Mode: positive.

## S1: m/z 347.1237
Minor: 230.1172 [C14H16NO2+], 247.1431, 329.1137 [C17H17N2O5+ loss of H2O]
Moderate: 168.0849, 211.1075 [C10H15N2O3+], 258.1118 [C15H16NO3+ loss of C2H3NO3], 313.0702, 347.1237 [C17H19N2O6+ precursor]
Major: 167.0815 [C8H11N2O2+]
Interpretation: Ion C17H19N2O6+, likely [M+H]+ of C17H18N2O6; structure open. (p = 0.85). It comes off at 0.9 min.

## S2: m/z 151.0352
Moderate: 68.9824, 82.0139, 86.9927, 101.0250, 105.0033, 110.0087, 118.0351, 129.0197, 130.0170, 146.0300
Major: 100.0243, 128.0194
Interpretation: Probably not a sample metabolite as such: magnesium adduct ion, MgC5H7N2O2+. (p = 0.79). It comes off at 0.1 min.

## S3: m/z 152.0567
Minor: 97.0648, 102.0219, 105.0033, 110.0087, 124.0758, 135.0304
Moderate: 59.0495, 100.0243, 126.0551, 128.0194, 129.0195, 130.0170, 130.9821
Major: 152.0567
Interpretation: Best ion formula, uncertain: C5H6N5O+. It comes off at 0.5 min.

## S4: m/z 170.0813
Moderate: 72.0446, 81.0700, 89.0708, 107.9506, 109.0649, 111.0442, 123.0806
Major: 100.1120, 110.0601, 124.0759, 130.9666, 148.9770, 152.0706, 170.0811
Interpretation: Ion C8H12NO3+, likely [M+H]+ of C8H11NO3; structure open. It comes off at 0.8 min.

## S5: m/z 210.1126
Moderate: 55.0547 [C4H7+], 70.0654 [C4H8N+], 81.0336 [C5H5O+], 83.0492 [C5H7O+], 119.0527, 152.0707 [C8H10NO2+ loss of C3H6O], 164.0705 [C9H10NO2+ loss of C2H6O], 165.0586, 166.0863 [C9H12NO2+ loss of C2H4O], 194.0815 [C10H12NO3+ loss of CH4]
Major: 101.0597 [C5H9O2+], 110.0601 [C6H8NO+], 147.0477, 210.1126 [C11H16NO3+ precursor]
Interpretation: Ion formula C11H16NO3+; adduct and structure open. (p = 0.98). It comes off at 0.5 min.

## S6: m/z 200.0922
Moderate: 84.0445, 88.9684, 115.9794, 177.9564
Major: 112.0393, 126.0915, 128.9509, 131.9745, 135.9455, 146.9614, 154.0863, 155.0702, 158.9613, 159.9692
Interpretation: Best ion formula, uncertain: C9H14NO4+. This scan alone may not settle the call. Much of the strong signal is not assigned to this ion. It comes off at 1.1 min.

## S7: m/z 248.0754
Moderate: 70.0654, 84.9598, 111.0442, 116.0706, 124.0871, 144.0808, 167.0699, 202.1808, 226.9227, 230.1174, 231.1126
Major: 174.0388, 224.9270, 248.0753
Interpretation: Small ions: 144.0808 C10H10N+, 124.0871 C6H10N3+, 116.0706 C5H10NO2+, 111.0442 C6H7O2+, 70.0654 C4H8N+. Commonly read as 70.0654 (proline immonium), though other structures fit. It comes off at 0.8 min.

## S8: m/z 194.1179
Moderate: 70.0654 [C4H8N+], 80.0495 [C5H6N+], 89.0597, 125.9644, 135.0442 [C8H7O2+ loss of C3H9N], 141.9704, 142.9784, 149.0598 [C9H9O2+ loss of C2H7N], 149.9614, 170.9730, 172.9776, 178.0865 [C10H12NO2+ loss of CH4]
Major: 150.0550 [C8H8NO2+ loss of C3H8], 194.1179 [C11H16NO2+ precursor]
Interpretation: Best ion formula, uncertain: C11H16NO2+. (p = 0.68). It comes off at 0.9 min.

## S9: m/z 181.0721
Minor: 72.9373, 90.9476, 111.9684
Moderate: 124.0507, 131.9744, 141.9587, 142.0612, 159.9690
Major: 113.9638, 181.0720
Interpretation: Ion formula C7H9N4O2+; adduct and structure open. It comes off at 1.0 min.

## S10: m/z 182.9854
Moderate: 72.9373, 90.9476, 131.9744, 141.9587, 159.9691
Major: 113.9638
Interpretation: Reads as inorganic or metal-containing ion. (p = 0.80). It comes off at 0.9 min.

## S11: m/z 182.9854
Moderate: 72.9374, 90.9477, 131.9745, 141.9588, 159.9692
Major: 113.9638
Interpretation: Reads as inorganic or metal-containing ion. (p = 0.80). It comes off at 1.1 min.

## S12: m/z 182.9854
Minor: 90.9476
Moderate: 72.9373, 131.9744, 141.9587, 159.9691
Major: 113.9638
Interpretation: Reads as inorganic or metal-containing ion. (p = 0.80). It comes off at 0.7 min.

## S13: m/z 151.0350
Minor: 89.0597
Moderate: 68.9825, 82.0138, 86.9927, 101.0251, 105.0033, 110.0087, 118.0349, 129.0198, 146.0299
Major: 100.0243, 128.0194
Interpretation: Probably not a sample metabolite as such: magnesium adduct ion, MgC5H7N2O2+. (p = 0.79). It comes off at 1.0 min.

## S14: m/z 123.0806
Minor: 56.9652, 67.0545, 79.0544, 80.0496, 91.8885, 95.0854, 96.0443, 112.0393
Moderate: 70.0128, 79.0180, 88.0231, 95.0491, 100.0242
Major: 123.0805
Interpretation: Ion C8H11O+, likely [M+H]+ of C8H10O; structure open. It comes off at 0.9 min.

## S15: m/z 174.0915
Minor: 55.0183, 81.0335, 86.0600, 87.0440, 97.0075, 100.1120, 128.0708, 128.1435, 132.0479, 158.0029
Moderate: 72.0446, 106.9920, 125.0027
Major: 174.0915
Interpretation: Best ion formula, uncertain: C11H12NO+. This scan alone may not settle the call. It comes off at 0.8 min.

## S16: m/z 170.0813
Moderate: 81.0700 [C6H9+ loss of C2H3NO3], 89.0710, 97.0648 [C6H9O+ loss of C2H3NO2], 109.0649 [C7H9O+ loss of CH3NO2], 111.0442 [C6H7O2+ loss of C2H5NO], 125.0598 [C7H9O2+ loss of CH3NO], 129.1024
Major: 100.1120, 124.0758 [C7H10NO+ loss of CH2O2], 130.9666, 148.9771, 152.0707 [C8H10NO2+ loss of H2O], 153.0547 [C8H9O3+ loss of NH3], 170.0812 [C8H12NO3+ precursor]
Interpretation: Best ion formula, uncertain: C8H12NO3+. (p = 0.64). It comes off at 0.6 min.

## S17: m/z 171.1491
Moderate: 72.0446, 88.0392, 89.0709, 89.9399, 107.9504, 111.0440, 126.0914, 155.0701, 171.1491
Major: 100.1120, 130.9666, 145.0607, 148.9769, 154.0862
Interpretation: Best ion formula, uncertain: C9H19N2O+. Much of the strong signal is not assigned to this ion. It comes off at 1.0 min.

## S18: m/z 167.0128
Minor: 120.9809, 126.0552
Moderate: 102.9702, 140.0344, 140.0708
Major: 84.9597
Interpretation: Probably not a sample metabolite as such: calcium adduct ion, CaC5H7N2O2+. (p = 0.86). It comes off at 0.6 min.

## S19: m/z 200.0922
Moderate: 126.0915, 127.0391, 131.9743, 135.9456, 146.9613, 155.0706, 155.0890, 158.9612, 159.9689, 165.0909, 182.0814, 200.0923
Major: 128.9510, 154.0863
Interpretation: Best ion formula, uncertain: C9H14NO4+. This scan alone may not settle the call. It comes off at 0.7 min.

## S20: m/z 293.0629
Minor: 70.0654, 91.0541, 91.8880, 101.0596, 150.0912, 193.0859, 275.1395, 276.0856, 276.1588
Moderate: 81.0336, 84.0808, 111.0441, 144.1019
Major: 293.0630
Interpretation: Small ions: 144.1019 C7H14NO2+, 111.0441 C6H7O2+, 101.0596 C5H9O2+, 91.0541 C7H7+, 84.0808 C5H10N+, 81.0336 C5H5O+, 70.0654 C4H8N+. Commonly read as 84.0808 (lysine or pipecolate immonium), though other structures fit. It comes off at 0.6 min.

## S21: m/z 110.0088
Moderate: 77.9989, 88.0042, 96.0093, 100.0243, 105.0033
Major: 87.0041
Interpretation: Probably not a sample metabolite as such: magnesium adduct ion, MgC3H4NO2+. (p = 0.94). It comes off at 1.1 min.

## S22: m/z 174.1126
Minor: 97.0648 [C6H9O+ loss of C2H7NO2], 100.1120 [C6H14N+ loss of C2H2O3], 128.1435
Moderate: 72.0446 [C3H6NO+], 101.0790, 106.9920, 125.0026, 158.0028
Major: 100.0756 [C5H10NO+ loss of C3H6O2]
Interpretation: Ion C8H16NO3+, likely [M+H]+ of C8H15NO3; structure open. (p = 0.71). It comes off at 0.9 min.

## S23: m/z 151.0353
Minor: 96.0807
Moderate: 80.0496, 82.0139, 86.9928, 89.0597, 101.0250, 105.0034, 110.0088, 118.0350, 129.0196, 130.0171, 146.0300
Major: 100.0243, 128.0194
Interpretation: Probably not a sample metabolite as such: magnesium adduct ion, MgC5H7N2O2+. (p = 0.79). It comes off at 0.9 min.

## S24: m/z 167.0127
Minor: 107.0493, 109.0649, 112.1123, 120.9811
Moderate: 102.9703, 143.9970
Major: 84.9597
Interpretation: Reads as inorganic or metal-containing ion. (p = 0.80). It comes off at 1.0 min.

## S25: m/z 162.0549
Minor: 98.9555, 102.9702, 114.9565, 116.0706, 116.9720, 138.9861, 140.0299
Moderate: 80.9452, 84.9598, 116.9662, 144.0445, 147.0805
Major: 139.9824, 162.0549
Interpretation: Probably not a sample metabolite as such: magnesium adduct ion, MgC3H12N3OS+. (p = 0.56). It comes off at 0.7 min.

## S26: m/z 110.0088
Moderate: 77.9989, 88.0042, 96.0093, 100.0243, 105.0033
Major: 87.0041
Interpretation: Probably not a sample metabolite as such: magnesium adduct ion, MgC3H4NO2+. (p = 0.94). It comes off at 0.7 min.

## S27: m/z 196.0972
Minor: 178.0864 [C10H12NO2+ loss of H2O]
Moderate: 89.0597 [C4H9O2+], 96.0443 [C5H6NO+], 151.0583
Major: 150.0550 [C8H8NO2+ loss of C2H6O], 196.0971 [C10H14NO3+ precursor]
Interpretation: Ion C10H14NO3+, likely [M+H]+ of C10H13NO3; structure open. (p = 0.71). It comes off at 0.6 min.

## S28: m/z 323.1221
Minor: 57.8882, 111.0439 [C6H7O2+], 153.0379, 251.1962
Moderate: 81.0336 [C5H5O+], 144.0657 [C6H10NO3+], 307.0807
Major: 323.1215 [C13H20N2NaO6+ precursor]
Interpretation: Best ion formula, uncertain: C13H20N2NaO6+. This ion alone may not settle the call. (p = 0.70). It comes off at 0.9 min.

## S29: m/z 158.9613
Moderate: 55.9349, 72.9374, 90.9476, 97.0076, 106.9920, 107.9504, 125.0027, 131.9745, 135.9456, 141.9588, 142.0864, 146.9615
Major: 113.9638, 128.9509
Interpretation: Reads as inorganic or metal-containing ion. (p = 0.80). It comes off at 0.8 min.

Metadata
Organism or sample type: Homo sapiens
Acquired on: Q Exactive
Study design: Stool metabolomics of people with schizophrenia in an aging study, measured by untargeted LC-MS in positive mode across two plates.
Method: positive mode, Q Exactive
Clinical group: schizophrenia
Material: stool
Study: Schizophrenia and aging study
Keywords: Metabolomics, Stool, LC/MS
Repository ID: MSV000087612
